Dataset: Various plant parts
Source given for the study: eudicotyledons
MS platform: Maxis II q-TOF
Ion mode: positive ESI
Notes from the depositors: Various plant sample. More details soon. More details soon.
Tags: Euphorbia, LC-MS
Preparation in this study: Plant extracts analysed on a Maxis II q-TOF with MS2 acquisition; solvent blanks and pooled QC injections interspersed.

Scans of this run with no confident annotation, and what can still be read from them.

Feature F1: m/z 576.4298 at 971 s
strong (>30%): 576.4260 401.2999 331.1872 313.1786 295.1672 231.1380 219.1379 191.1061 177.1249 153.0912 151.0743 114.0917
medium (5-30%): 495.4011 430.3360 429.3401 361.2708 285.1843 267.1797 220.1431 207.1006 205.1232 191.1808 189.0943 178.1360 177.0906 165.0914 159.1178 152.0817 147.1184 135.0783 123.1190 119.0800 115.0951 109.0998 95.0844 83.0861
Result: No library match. Formula: undetermined. By mass alone: 165.0914 C10H13O2+, 153.0912 C9H13O2+, 114.0917 C6H12NO+, 95.0844 C7H11+, 83.0861 C6H11+.

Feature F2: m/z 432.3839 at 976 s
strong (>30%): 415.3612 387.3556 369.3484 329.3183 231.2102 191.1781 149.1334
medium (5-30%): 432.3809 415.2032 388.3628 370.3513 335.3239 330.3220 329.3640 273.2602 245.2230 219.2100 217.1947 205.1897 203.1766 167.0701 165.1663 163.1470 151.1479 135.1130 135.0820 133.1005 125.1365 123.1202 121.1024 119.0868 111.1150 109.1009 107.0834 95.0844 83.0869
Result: Ion C28H50NO2+, likely [M+NH4]+ of C28H46O2; structure open.

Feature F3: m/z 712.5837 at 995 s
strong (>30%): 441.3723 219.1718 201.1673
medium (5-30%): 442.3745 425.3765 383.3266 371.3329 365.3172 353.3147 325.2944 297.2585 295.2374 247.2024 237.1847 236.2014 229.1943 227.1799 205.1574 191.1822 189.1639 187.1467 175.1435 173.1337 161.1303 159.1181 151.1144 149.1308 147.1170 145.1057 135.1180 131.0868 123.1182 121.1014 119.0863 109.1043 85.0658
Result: Best ion formula, uncertain: C45H78NO5+. A better scan would help confirm this.

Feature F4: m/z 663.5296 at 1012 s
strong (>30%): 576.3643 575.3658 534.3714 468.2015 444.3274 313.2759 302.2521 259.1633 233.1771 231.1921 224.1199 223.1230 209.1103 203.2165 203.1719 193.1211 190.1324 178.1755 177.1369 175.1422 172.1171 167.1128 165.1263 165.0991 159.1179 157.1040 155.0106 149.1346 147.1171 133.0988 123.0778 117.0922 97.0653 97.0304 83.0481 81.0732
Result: Ion formula C39H71N2O6+; adduct and structure open. Another ion of the same compound would help confirm this.

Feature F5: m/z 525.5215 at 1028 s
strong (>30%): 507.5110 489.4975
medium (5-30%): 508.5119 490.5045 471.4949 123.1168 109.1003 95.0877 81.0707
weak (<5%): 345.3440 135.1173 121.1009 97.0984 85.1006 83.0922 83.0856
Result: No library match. Formula: undetermined. Precursor loses H2O to 507.5110, 2 H2O to 489.4975. By mass alone: 123.1168 C9H15+, 109.1003 C8H13+.

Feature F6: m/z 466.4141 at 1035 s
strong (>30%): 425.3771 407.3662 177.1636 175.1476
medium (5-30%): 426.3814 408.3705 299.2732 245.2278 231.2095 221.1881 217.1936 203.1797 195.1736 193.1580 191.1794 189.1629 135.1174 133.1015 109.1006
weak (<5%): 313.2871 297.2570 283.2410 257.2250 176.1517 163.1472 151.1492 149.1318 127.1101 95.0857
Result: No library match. Formula candidates: C31H52N3+ (score 0.24, explains 84%). By mass alone: 135.1174 C10H15+, 109.1006 C8H13+.

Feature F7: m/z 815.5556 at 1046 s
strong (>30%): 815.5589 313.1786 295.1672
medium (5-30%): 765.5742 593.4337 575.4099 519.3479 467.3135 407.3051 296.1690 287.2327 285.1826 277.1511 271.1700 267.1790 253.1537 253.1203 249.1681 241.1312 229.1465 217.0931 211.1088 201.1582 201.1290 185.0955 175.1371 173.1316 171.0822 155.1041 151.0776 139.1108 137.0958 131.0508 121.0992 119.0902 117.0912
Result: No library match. Formula: undetermined. By mass alone: 173.1316 C13H17+, 117.0912 C6H13O2+.

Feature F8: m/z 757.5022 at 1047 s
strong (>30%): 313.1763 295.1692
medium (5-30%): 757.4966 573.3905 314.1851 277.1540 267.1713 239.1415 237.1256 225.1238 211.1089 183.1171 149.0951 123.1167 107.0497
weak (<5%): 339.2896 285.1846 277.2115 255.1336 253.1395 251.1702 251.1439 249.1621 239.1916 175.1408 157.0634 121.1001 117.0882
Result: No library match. Formula: undetermined. By mass alone: 123.1167 C9H15+, 107.0497 C7H7O+.

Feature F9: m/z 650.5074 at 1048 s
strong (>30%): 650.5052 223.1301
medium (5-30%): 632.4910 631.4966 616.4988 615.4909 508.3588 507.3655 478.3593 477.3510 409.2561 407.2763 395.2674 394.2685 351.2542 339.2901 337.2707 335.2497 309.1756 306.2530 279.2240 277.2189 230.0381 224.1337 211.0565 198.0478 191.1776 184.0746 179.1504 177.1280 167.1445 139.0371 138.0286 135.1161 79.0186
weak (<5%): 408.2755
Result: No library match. Formula: undetermined. By mass alone: 138.0286 C5H4N3O2+, 135.1161 C10H15+.

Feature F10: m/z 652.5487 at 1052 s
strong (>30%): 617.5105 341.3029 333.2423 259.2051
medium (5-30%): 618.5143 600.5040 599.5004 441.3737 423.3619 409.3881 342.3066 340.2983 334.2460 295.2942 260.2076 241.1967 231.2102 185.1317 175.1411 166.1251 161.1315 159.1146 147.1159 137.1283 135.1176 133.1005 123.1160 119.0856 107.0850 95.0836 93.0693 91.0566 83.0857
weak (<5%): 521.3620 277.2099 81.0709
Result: Best ion formula, uncertain: C39H74NO6+.

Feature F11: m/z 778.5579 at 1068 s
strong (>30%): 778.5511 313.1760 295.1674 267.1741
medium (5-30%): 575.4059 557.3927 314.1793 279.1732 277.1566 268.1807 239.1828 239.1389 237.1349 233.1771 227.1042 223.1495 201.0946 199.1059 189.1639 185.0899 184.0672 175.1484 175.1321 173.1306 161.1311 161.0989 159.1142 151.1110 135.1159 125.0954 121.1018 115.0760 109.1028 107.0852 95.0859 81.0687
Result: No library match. Formula: undetermined. By mass alone: 135.1159 C10H15+, 115.0760 C6H11O2+, 107.0852 C8H11+, 95.0859 C7H11+.

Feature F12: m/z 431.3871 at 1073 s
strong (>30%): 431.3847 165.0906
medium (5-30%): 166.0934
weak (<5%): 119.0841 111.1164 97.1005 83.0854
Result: Tentatively alpha-Tocopherol, Cc1c(C)c2c(c(C)c1O)CCC(C)(CCCC(C)CCCC(C)CCCC(C)C)O2 or a related isomer (C29H50O2, [M+H]+). Class: Prenol lipids.
Possible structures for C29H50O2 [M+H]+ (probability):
alpha-Tocopherol, Cc1c(C)c2c(c(C)c1O)CCC(C)(CCCC(C)CCCC(C)CCCC(C)C)O2, p=0.62
COc1cc2c(c(C)c1C)OC(C)(CCCC(C)CCCC(C)CCCC(C)C)CC2, p=0.03
other, p=0.35

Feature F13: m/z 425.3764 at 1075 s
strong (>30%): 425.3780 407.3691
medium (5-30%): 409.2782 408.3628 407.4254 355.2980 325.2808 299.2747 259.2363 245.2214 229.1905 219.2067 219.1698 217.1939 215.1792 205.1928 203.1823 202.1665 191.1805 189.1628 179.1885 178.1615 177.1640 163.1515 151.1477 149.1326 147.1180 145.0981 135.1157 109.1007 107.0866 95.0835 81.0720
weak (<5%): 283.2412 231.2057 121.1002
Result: Ion formula C30H49O+; adduct and structure open. A better scan would help confirm this.

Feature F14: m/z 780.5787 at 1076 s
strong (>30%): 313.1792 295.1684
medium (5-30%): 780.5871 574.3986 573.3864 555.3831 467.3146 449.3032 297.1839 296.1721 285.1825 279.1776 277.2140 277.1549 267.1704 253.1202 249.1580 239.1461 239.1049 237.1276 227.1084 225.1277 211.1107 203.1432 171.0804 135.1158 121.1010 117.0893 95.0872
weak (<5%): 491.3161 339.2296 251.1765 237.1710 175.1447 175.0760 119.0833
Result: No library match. Formula: undetermined. By mass alone: 135.1158 C10H15+.

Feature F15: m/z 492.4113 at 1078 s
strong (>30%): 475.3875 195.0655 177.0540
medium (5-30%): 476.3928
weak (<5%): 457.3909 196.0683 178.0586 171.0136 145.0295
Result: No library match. Formula candidates: C27H55N3NaO3+ (score 0.08, explains 78%).

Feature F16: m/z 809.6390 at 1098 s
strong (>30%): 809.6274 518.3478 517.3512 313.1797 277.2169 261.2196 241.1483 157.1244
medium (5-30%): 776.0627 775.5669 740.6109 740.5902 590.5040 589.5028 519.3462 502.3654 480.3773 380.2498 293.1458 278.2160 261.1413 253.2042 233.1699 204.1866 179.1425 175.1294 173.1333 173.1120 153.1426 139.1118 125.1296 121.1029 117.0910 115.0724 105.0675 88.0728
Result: Best ion formula, uncertain: C50H85N2O6+. Another ion of the same compound would help confirm this.
